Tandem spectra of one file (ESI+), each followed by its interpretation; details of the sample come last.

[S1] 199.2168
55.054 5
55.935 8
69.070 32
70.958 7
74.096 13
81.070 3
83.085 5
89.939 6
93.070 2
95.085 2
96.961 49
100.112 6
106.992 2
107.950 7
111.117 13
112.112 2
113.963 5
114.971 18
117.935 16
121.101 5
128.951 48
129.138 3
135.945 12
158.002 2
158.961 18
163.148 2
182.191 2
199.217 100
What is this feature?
Ion C12H27N2+, likely [M+H]+ of C12H26N2; structure open. Much of the strong signal is not assigned to this ion. Eluted at 1.9 min.

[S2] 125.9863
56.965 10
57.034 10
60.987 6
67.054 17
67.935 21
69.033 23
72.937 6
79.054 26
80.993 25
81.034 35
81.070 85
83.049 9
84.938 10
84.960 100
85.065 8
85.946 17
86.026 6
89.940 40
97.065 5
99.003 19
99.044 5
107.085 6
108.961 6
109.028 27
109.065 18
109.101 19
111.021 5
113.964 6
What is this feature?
Not annotated. Eluted at 1.7 min.

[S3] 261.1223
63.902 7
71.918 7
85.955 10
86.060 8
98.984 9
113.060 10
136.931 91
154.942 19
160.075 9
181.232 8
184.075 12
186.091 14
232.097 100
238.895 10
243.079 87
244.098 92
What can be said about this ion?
Best ion formula, uncertain: C14H17N2O3+. Eluted at 1.9 min.

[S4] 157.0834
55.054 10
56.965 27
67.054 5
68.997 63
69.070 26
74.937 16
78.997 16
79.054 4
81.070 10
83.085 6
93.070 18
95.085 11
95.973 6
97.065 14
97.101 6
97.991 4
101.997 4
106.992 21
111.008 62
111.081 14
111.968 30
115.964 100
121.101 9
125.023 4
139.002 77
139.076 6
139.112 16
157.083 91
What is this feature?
Best ion formula, uncertain: C6H14NaO3+. A better scan would help confirm this. Much of the strong signal is not assigned to this ion. Eluted at 1.8 min.

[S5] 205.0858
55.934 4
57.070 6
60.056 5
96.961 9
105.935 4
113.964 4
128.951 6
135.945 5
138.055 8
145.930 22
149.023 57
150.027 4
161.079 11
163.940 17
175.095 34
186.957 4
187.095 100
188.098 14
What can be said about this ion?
Best ion formula, uncertain: C12H13O3+. Much of the strong signal is not assigned to this ion. Eluted at 1.8 min.

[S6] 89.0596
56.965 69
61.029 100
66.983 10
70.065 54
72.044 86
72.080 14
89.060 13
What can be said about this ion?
Precursor loses C2H4 to 61.029. Fragments with one fitting formula: 61.029 C2H5O2+. Eluted at 1.9 min.

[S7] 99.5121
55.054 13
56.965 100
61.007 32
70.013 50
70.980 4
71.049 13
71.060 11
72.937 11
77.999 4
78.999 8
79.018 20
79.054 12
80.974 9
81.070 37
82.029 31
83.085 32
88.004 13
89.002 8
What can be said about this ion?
No annotation. Eluted at 1.8 min.

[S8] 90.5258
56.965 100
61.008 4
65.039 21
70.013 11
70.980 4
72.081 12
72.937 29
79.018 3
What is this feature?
No annotation. Eluted at 1.9 min.

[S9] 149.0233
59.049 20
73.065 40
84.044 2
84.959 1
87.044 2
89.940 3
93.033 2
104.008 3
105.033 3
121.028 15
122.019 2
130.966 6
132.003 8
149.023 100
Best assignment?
Best ion formula, uncertain: C8H5O3+. A better scan would help confirm this. Eluted at 1.9 min.

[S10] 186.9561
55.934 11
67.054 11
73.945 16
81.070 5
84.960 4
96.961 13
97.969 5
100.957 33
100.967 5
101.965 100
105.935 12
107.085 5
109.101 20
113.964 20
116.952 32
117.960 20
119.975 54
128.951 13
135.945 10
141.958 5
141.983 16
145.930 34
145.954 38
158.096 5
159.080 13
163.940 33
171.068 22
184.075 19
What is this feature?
Reads as inorganic or metal-containing ion. Estimated probability 0.80. Eluted at 1.8 min.

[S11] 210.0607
67.054 5 C5H7+
68.997 6 C3HO2+
95.049 8
105.034 4
111.008 43 C5H3O3+
115.123 8
129.018 100 C5H5O4+
130.021 4
139.002 63
140.006 4
147.029 12 C5H7O5+
149.060 7
157.013 22 C6H5O5+
162.055 5
175.023 4 C6H7O6+
Identity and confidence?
[M+NH4]+ of C6H8O7, probably Citric acid, O=C(O)CC(O)(CC(=O)O)C(=O)O. Likely class: Carboxylic acids and derivatives. Estimated probability 0.82. Eluted at 1.9 min.
Chance of each structure for C6H8O7 [M+NH4]+: Citric acid, O=C(O)CC(O)(CC(=O)O)C(=O)O (82%); none of these (18%)

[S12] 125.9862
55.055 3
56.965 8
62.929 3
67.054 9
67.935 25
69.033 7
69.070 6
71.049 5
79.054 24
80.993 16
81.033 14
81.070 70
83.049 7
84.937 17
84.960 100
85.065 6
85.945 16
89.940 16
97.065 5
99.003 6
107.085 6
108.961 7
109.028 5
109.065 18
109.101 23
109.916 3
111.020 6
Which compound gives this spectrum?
Unknown. Eluted at 1.9 min.

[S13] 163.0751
55.054 15 C4H7+
55.935 5
57.070 24
59.049 5 C3H7O+
69.034 3
72.937 4
73.028 8 C3H5O2+
83.086 4
84.960 45
85.028 22 C4H5O2+
89.059 46
97.028 4 C5H5O2+
99.969 6
100.957 6
100.967 7
101.964 20
105.033 100 C7H5O+
106.037 4
116.952 6
117.069 8 C9H9+
117.935 4
117.959 5
117.980 5
118.968 4
119.975 7
121.065 40 C8H9O+
145.065 41 C10H9O+
163.075 92 C10H11O2+ (precursor)
What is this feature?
Ion C10H11O2+, likely [M+H]+ of C10H10O2; structure open. Estimated probability 0.80. Eluted at 1.9 min.
Chance of each structure for C10H10O2 [M+H]+: Benzoylacetone, CC(=O)CC(=O)c1ccccc1 (34%); none of these (66%)

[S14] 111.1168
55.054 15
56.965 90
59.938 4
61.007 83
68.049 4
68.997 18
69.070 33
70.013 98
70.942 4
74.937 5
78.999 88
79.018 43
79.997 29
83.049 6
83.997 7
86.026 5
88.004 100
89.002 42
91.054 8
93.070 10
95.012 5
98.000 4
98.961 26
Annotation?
The ion is C8H15+. A better scan would help confirm this. Much of the strong signal is not assigned to this ion. Eluted at 1.8 min.

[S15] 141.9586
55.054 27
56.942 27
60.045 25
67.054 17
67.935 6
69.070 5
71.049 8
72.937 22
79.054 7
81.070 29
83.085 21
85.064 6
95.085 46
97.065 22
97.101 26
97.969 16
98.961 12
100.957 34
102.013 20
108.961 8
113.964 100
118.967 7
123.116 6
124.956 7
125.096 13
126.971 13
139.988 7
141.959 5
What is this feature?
Probably not a sample metabolite as such: iron adduct ion, FeC3H4NO2+. Estimated probability 0.97. Eluted at 1.8 min.

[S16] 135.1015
73.065 100 C4H9O+ from *CCOCC
89.060 20 C4H9O2+
118.032 3
Which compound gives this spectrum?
[M+H]+ of C6H14O3, probably 2-(2-Ethoxyethoxy)ethanol, CCOCCOCCO. Likely class: Organooxygen compounds. Estimated probability 0.80. Eluted at 1.8 min.
Chance of each structure for C6H14O3 [M+H]+: 2-(2-Ethoxyethoxy)ethanol, CCOCCOCCO (80%); none of these (20%)

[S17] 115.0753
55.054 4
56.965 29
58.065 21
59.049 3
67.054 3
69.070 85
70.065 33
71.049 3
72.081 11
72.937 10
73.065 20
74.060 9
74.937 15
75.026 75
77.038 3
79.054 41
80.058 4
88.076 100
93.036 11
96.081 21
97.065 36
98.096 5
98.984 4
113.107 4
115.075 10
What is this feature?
Precursor loses H2O to 97.065, 2 H2O to 79.054, C2H2O to 73.065, CH2O2 to 69.070. Fragments with one fitting formula: 97.065 C6H9O+, 74.060 C3H8NO+, 70.065 C4H8N+, 69.070 C5H9+, 58.065 C3H8N+. Eluted at 1.9 min.

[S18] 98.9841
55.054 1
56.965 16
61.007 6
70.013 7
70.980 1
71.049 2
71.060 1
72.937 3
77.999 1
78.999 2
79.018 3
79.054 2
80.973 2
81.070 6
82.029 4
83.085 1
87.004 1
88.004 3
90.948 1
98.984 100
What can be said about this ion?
No annotation. Eluted at 1.8 min.

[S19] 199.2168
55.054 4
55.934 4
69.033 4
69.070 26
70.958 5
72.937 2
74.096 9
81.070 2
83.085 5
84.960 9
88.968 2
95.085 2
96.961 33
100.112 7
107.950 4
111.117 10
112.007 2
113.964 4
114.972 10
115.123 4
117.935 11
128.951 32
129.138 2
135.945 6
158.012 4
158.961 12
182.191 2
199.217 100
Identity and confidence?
Ion C12H27N2+, likely [M+H]+ of C12H26N2; structure open. Eluted at 1.7 min.

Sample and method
Listed for the study as a whole: Aspergillaceae sp., Meruliaceae sp.
Mass spectrometer: Q Exactive Plus
This injection: method: reverse phase LC-MS/MS, Q Exactive Plus; extract: ethanol swab extract; material: surface swab of wetted wood coupon (microbial growth)
Data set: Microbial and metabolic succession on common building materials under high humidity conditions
Tags: metabolomics, built environment, wood
Repository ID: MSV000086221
